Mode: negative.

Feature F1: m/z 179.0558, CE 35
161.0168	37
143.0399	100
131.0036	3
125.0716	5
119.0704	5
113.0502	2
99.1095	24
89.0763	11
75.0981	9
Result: Ion formula probably C6H11O6-. This scan alone may not settle the call. Much of the strong signal is not assigned to this ion. Retention 422 s.

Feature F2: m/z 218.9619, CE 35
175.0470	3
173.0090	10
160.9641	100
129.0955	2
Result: Likely inorganic or metal-containing ion. Estimated probability 0.65. Retention 421 s.

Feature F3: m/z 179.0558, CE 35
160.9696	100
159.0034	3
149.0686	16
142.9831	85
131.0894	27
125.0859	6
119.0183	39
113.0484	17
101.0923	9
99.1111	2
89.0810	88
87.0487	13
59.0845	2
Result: Ion formula probably C6H11O6-. This ion alone may not settle the call. Much of the strong signal is not assigned to this ion. Retention 436 s.

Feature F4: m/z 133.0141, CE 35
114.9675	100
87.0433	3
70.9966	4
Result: Ion formula probably C4H5O5-. This scan alone may not settle the call. Much of the strong signal is not assigned to this ion. Retention 435 s.

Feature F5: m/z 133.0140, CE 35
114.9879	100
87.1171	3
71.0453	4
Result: Ion formula probably C4H5O5-. This scan alone may not settle the call. Much of the strong signal is not assigned to this ion. Retention 432 s.

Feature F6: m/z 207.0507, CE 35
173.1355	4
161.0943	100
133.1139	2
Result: Ion formula probably C7H11O7-. This ion alone may not settle the call. Much of the strong signal is not assigned to this ion. Retention 436 s.

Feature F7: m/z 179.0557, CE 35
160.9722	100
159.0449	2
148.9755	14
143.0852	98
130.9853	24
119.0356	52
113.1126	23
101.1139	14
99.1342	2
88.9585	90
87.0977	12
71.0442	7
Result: Ion formula probably C6H11O6-. This ion alone may not settle the call. Much of the strong signal is not assigned to this ion. Retention 434 s.

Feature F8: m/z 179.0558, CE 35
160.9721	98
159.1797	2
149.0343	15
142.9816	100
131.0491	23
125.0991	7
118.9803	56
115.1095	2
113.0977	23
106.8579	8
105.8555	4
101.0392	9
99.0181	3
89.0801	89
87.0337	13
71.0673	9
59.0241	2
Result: Ion formula probably C6H11O6-. This scan alone may not settle the call. Much of the strong signal is not assigned to this ion. Retention 431 s.

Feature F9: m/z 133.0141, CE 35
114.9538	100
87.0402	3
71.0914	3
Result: Ion formula probably C4H5O5-. This scan alone may not settle the call. Much of the strong signal is not assigned to this ion. Retention 425 s.

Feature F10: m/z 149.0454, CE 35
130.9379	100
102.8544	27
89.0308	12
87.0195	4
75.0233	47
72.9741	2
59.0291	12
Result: Ion formula probably C5H9O5-. This scan alone may not settle the call. Much of the strong signal is not assigned to this ion. Retention 422 s.

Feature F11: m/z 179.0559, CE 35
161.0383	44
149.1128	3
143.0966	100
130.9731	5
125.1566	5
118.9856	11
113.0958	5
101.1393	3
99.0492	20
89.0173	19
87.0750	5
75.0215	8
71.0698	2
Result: Ion formula probably C6H11O6-. This scan alone may not settle the call. Much of the strong signal is not assigned to this ion. Retention 424 s.

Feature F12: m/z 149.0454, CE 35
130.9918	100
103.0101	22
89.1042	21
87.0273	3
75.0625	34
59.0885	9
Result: Ion formula probably C5H9O5-. This scan alone may not settle the call. Much of the strong signal is not assigned to this ion. Retention 424 s.

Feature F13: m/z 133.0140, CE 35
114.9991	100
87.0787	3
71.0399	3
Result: Likely formula C4H6O5 ([M-H]-, ion C4H5O5-). Much of the strong signal is not assigned to this ion. Retention 434 s.

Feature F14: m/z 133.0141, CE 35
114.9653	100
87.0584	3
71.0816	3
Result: Ion formula probably C4H5O5-. This scan alone may not settle the call. Much of the strong signal is not assigned to this ion. Retention 437 s.

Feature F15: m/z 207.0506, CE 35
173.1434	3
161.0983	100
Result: Ion formula probably C7H11O7-. This ion alone may not settle the call. Much of the strong signal is not assigned to this ion. Retention 435 s.

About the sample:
Listed for the study as a whole: Jatropha curcas, blank sample
MS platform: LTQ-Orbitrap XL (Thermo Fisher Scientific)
Run details: dev stage: stage 3; tissue: fruit; organism: Jatropha curcas; isolate: KDRI2022_SE15_JC0003
Study: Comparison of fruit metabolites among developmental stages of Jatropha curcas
